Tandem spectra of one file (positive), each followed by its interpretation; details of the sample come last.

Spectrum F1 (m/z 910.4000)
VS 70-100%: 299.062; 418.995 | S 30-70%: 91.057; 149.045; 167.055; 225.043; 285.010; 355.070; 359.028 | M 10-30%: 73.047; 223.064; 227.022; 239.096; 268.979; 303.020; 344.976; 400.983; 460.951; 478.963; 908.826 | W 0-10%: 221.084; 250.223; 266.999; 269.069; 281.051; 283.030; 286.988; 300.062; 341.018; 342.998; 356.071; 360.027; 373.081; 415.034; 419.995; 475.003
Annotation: Likely siloxane background ion. RT 11.4 min.

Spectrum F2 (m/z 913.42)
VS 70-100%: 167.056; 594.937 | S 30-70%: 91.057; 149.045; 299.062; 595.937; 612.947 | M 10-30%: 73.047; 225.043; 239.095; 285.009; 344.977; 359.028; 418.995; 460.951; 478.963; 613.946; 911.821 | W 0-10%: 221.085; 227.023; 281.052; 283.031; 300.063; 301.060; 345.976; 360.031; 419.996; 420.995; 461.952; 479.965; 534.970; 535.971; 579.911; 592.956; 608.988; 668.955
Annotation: Likely siloxane background ion. A better scan would help confirm this. RT 11.5 min.

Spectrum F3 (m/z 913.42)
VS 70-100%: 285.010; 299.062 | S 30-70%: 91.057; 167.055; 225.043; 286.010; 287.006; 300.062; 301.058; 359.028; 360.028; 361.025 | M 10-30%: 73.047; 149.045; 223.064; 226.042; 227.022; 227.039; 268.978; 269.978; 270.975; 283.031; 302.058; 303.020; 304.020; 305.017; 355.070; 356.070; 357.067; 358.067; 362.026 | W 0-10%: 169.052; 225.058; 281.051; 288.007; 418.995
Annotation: Likely siloxane background ion. RT 9.9 min.

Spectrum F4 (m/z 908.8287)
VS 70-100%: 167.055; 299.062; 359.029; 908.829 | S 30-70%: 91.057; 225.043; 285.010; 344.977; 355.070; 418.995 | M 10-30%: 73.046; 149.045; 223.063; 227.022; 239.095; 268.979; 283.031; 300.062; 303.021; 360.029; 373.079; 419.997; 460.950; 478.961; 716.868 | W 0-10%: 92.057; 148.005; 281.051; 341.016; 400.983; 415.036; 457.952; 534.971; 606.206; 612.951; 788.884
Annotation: Likely siloxane background ion. RT 11.5 min.

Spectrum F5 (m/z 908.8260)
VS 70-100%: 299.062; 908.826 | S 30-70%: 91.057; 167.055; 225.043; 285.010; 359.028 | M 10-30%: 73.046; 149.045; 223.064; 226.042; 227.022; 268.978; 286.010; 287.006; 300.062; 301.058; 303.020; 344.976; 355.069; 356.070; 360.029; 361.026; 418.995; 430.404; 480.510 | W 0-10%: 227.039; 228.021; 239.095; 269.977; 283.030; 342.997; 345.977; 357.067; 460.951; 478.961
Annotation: Likely siloxane background ion. RT 10.7 min.

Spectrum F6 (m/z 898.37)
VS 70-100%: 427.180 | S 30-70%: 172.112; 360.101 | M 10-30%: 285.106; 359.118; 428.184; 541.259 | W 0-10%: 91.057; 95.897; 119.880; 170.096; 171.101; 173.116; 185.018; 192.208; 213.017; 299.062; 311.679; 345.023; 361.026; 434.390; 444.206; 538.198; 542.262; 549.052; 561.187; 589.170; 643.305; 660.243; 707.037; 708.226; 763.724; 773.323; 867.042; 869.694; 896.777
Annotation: Low-mass fragments fit 172.112 C12H14N+, 170.096 C12H12N+. RT 9.9 min.

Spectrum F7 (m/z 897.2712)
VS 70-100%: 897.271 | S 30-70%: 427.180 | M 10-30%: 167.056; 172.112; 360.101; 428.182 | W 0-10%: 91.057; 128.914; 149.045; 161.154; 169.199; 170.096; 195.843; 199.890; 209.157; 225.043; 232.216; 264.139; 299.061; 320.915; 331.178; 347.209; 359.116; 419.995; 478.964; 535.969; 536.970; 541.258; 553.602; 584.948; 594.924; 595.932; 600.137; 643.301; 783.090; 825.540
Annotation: Low-mass fragments fit 172.112 C12H14N+, 167.056 C6H7N4O2+, 149.045 C5H9O5+. RT 10.8 min.

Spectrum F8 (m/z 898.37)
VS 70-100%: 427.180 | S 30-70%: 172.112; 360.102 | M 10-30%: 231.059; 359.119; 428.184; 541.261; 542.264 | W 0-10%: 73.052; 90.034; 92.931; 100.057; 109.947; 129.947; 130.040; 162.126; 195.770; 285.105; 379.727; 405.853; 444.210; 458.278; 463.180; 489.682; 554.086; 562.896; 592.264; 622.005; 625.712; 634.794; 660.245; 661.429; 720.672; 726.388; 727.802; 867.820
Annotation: Low-mass fragments fit 172.112 C12H14N+, 130.040 C7H4N3+, 90.034 C6H4N+. RT 11.1 min.

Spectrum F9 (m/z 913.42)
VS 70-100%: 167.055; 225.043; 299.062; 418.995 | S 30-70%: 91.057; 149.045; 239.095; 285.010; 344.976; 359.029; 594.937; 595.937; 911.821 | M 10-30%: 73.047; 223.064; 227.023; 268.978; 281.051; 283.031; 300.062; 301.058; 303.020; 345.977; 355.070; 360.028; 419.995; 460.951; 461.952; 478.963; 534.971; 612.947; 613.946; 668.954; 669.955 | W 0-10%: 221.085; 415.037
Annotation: Low-mass fragments fit 149.045 C5H9O5+. RT 10.6 min.

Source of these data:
Organism: Cyanobacteria
Mass spectrometer: LTQ Orbitrap Elite
Preparation in this study: LTQ Orbitrap Elite, high-resolution Orbitrap readout; targeted and DDA MS2 and MS3 with HCD and CID fragmentation.
Sample metadata: material: toronamide; run type: standard; method: targeted MS2
Title: Toronamide high-resolution MS2 and MS3
Keywords: Toronamide, MS3, Fragmentation Trees
